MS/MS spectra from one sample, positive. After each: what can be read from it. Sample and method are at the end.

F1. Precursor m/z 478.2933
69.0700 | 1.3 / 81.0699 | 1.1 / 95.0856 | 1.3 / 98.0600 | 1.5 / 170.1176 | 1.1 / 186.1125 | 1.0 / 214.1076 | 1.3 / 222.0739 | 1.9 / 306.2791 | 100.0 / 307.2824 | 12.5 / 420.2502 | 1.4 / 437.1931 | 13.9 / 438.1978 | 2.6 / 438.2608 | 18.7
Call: Fragments: 438.2608 C20H41NO7P+, 306.2791 C20H36NO+. [M+H]+ of C23H44NO7P; a weak lead is GP-NAE 18:2, CCCCCC=CCC=CCCCCCCCC(=O)NCCOP(=O)(O)OCC(O)CO or something close to it. (p = 0.66). Retention 6.0 min.
Chance of each structure for C23H44NO7P [M+H]+: GP-NAE 18:2, CCCCCC=CCC=CCCCCCCCC(=O)NCCOP(=O)(O)OCC(O)CO (0.66); none of these (0.34)

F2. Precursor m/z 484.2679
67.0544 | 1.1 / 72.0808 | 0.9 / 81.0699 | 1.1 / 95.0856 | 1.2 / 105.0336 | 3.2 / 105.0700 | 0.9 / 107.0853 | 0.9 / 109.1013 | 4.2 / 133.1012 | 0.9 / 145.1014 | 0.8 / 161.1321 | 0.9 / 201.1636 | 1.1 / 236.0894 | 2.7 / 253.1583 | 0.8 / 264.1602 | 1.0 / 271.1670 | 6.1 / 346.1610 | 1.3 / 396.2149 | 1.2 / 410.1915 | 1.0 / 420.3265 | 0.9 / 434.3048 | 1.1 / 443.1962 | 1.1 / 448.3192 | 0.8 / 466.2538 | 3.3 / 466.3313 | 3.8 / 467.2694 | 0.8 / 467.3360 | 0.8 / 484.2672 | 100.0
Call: C26H39NNaO6+; most likely C26H39NO6 as [M+Na]+. No structure assigned. Another ion of the same compound would help confirm this. (p = 0.86). Retention 5.9 min.

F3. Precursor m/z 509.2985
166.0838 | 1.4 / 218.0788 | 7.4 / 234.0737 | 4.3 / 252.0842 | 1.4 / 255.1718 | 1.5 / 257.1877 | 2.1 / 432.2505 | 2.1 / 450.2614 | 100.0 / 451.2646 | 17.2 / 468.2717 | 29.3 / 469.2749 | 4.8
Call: Best ion formula, uncertain: C28H42N2NaO5+. Another ion of the same compound would help confirm this. (p = 0.68). Retention 5.8 min.

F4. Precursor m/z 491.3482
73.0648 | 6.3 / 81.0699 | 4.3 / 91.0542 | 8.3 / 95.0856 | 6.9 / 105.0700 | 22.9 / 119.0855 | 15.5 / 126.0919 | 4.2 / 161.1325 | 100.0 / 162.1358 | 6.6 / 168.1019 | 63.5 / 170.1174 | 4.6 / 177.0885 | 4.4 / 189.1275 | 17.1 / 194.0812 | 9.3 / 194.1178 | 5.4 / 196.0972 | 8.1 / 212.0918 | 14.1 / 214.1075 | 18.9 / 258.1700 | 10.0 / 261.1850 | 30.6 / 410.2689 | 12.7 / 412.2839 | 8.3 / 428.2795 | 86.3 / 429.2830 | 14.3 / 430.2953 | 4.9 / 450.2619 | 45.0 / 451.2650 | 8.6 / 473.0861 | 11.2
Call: Assigned ions: 428.2795 C26H38NO4+, 261.1850 C17H25O2+, 214.1075 C10H16NO4+, 168.1019 C9H14NO2+, 161.1325 C12H17+, 105.0700 C8H9+. Best ion formula, uncertain: C28H47N2O5+. (p = 0.77). Retention 5.8 min.

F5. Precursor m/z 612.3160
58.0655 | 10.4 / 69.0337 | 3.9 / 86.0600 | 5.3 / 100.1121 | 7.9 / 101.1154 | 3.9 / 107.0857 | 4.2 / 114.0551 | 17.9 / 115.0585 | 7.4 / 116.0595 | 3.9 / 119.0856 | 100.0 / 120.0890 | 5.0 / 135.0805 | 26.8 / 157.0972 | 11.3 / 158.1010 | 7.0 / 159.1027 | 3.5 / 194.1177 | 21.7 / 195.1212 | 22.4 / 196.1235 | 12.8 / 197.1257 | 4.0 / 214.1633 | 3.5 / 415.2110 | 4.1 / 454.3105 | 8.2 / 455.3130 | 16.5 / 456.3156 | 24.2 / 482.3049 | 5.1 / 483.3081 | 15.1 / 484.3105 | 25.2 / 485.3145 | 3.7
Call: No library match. No formula scored well. Fragments with one fitting formula: 157.0972 C7H13N2O2+, 135.0805 C9H11O+, 119.0856 C9H11+, 114.0551 C5H8NO2+, 100.1121 C6H14N+, 86.0600 C4H8NO+, 58.0655 C3H8N+. Retention 5.8 min.

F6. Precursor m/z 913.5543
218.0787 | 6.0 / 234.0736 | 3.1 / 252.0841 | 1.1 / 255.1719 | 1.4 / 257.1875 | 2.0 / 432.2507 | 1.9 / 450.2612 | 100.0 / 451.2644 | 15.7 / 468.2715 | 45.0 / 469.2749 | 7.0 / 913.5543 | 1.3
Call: Best ion formula, uncertain: C52H78N2NaO10+. (p = 0.83). Retention 5.8 min.

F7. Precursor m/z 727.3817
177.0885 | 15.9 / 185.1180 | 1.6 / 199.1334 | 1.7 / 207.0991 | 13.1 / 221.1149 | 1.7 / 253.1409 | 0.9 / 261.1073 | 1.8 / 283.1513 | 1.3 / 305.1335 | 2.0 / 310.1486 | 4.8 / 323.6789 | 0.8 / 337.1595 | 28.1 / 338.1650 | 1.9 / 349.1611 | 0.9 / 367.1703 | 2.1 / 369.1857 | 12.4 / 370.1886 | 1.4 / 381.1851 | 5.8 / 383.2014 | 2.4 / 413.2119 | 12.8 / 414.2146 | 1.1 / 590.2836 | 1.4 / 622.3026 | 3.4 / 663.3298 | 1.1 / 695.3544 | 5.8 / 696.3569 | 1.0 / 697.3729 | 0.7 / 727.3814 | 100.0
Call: Best ion formula, uncertain: C27H52N12NaO10+. (p = 0.52). Retention 5.8 min.
Chance of each structure for C27H52N12O10 [M+Na]+: COCN(COC)c1nc(N(COC)COC)nc(N(COC)CN(COC)c2nc(N(COC)COC)nc(N(COC)COC)n2)n1 (0.46); none of these (0.54)

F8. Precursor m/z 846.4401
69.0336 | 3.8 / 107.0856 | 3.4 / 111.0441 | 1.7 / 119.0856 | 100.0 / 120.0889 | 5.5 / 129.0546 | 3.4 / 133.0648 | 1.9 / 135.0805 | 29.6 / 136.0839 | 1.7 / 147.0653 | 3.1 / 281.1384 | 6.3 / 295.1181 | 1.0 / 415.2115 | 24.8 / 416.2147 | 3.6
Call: Best ion formula, uncertain: C48H64NO12+. Another ion of the same compound would help confirm this. (p = 0.57). Retention 5.8 min.

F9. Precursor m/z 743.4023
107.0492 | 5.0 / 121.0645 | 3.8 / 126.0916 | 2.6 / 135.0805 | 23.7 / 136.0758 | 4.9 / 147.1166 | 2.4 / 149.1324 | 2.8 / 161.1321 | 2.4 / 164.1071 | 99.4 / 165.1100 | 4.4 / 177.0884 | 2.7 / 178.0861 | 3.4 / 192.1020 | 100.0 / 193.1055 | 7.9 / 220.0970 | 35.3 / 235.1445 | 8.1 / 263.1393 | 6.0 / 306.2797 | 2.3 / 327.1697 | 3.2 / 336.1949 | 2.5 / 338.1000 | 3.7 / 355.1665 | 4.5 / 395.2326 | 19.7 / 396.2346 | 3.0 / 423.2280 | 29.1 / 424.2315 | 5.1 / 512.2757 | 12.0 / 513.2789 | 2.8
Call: Best ion formula, uncertain: C42H55N4O8+. (p = 0.78). Retention 5.9 min.

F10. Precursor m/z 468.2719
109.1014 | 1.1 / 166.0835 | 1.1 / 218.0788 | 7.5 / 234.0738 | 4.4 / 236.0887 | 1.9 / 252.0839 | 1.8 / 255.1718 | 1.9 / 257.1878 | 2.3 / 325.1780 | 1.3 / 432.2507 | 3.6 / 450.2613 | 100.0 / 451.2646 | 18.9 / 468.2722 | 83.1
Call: C26H39NNaO5+; most likely C26H39NO5 as [M+Na]+. No structure assigned. (p = 0.88). Retention 6.0 min.

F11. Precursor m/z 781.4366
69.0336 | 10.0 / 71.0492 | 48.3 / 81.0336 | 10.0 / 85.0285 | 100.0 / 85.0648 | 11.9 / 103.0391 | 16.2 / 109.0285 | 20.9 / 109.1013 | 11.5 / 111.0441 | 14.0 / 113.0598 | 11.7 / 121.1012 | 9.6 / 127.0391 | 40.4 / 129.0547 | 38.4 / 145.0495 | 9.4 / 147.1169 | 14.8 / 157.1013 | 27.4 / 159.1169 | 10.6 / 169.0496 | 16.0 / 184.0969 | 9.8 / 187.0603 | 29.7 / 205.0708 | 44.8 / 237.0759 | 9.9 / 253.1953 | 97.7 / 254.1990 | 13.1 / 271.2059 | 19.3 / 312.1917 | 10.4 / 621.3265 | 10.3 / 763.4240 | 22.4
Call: C41H65O14+; most likely C41H64O14 as [M+H]+. No structure assigned. (p = 0.81). Retention 5.7 min.

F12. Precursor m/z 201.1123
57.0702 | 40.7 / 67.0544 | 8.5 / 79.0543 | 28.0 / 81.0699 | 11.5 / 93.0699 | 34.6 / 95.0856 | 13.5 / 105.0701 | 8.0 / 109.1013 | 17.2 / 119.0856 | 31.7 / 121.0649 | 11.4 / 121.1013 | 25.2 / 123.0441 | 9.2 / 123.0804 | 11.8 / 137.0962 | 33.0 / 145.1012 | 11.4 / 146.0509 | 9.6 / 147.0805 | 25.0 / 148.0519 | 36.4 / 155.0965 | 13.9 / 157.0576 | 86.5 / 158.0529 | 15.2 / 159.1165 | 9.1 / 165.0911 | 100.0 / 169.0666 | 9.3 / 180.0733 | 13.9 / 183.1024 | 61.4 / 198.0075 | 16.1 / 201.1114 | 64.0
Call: Assigned ions: 183.1024 C10H15O3+, 165.0911 C10H13O2+, 93.0699 C7H9+, 57.0702 C4H9+. C10H17O4+; most likely C10H16O4 as [M+H]+. No structure assigned. (p = 0.80). Retention 6.0 min.

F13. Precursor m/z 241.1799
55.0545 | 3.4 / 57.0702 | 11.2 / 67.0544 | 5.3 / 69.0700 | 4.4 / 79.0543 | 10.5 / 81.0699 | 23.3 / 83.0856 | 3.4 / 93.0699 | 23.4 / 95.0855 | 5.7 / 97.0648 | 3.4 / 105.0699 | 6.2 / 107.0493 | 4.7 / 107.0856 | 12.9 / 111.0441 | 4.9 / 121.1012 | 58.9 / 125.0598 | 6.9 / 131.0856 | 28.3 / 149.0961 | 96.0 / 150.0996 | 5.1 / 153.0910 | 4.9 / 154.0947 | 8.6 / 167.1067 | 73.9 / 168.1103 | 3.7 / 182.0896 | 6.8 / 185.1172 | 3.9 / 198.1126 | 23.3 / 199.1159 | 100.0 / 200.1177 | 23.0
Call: Best ion formula, uncertain: C14H25O3+. (p = 0.84). Retention 5.9 min.
Chance of each structure for C14H24O3 [M+H]+: CC(C)(C)OC1CCC2C(=O)CC1(C)CC2O (0.15); CC(C)(C)OC1CCC23OC2C(O)CCC13C (0.12); 3-(diethoxymethyl)-6,6-dimethylbicyclo[3.1.1]heptan-2-one, CCOC(OCC)C1CC2CC(C1=O)C2(C)C (0.05); none of these (0.68)

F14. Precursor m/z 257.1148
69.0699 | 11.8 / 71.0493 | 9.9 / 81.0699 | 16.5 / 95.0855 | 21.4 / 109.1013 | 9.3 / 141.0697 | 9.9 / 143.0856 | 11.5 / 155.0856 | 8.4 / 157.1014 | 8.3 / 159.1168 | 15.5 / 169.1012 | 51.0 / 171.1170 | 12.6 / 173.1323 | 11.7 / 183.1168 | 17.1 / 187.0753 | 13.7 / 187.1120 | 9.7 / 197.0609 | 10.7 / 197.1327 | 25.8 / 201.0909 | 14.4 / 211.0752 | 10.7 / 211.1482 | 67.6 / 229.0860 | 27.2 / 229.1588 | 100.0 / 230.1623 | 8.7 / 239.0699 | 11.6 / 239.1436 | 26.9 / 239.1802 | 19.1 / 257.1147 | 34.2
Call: Best ion formula, uncertain: C14H18NaO3+. Retention 5.8 min.

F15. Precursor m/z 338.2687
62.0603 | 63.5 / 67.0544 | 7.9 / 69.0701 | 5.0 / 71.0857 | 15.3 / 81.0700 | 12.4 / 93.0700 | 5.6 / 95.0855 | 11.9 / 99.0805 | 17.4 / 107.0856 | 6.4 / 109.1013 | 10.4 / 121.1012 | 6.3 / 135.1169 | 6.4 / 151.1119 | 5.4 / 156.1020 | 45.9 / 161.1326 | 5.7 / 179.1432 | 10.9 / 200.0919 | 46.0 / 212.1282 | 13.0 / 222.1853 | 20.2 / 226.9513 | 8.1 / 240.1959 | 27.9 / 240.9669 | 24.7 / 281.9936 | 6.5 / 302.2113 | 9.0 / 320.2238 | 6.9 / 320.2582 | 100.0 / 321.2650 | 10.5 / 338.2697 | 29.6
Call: Fragment formulas: 320.2582 C20H34NO2+, 240.1959 C14H26NO2+, 156.1020 C8H14NO2+, 62.0603 C2H8NO+. Likely the lipid NAE 18:3;O (C20H35NO3, [M+H]+). (p = 0.79). Retention 5.9 min.

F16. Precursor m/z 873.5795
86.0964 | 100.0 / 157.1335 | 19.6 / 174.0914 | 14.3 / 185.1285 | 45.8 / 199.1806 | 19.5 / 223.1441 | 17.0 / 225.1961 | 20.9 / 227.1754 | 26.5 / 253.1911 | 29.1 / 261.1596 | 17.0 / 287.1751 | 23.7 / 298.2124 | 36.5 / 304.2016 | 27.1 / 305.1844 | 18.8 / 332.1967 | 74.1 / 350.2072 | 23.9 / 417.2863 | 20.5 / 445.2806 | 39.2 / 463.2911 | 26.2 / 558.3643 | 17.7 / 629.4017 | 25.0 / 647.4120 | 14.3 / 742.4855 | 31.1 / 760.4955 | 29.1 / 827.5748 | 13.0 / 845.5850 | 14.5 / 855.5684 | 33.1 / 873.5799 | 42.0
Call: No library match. No formula scored well. Mass differences fit H2O to 855.5684, CO to 845.5850, CH2O2 to 827.5748. Fragments with one fitting formula: 157.1335 C8H17N2O+, 86.0964 C5H12N+. Retention 5.9 min.

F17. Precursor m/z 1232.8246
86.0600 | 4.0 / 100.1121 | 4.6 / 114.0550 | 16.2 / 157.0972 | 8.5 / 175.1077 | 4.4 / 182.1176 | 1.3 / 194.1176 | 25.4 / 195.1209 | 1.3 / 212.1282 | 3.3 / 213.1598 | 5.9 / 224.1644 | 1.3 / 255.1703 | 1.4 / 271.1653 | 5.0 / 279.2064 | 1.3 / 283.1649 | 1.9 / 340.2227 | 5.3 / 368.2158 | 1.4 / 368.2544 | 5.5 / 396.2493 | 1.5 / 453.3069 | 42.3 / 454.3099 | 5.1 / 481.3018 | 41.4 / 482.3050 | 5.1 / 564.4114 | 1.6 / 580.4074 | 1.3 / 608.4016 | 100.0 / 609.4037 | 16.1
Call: C62H110N11O14+; most likely C31H53N5O7 as [2M+NH4]+. No structure assigned. Likely class: Peptidomimetics. Another ion of the same compound would help confirm this. (p = 0.92). Retention 5.8 min.

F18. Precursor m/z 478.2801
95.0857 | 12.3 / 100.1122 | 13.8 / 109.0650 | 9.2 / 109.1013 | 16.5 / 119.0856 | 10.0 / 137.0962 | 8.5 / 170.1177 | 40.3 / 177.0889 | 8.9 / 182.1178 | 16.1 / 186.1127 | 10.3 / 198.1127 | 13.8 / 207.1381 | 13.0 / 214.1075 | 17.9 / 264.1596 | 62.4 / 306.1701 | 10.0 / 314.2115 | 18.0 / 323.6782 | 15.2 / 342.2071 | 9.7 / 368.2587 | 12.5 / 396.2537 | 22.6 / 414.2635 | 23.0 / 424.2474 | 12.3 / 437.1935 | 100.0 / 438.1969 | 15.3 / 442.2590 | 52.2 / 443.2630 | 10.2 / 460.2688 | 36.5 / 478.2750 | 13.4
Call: C26H40NO7+; most likely C26H39NO7 as [M+H]+. No structure assigned. (p = 0.87). Retention 5.9 min.

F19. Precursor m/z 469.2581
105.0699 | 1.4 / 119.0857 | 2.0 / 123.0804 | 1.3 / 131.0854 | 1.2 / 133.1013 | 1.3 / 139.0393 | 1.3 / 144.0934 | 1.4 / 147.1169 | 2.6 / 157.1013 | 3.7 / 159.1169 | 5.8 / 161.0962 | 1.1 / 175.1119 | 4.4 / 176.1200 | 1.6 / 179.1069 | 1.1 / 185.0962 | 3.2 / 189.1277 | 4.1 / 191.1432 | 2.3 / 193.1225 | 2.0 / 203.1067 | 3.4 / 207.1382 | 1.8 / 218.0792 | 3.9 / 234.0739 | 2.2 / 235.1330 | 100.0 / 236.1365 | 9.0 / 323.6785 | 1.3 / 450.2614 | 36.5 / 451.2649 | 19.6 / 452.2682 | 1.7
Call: Assigned ions: 235.1330 C14H19O3+, 159.1169 C12H15+. Best ion formula, uncertain: C28H37O6+. (p = 0.56). Retention 5.8 min.

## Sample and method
Organism or sample type: Alternaria
MS platform: Q Exactive
This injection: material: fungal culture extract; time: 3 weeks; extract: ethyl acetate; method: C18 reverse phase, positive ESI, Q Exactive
Project: Chemical and Genetic Fungal Diversity
Accession: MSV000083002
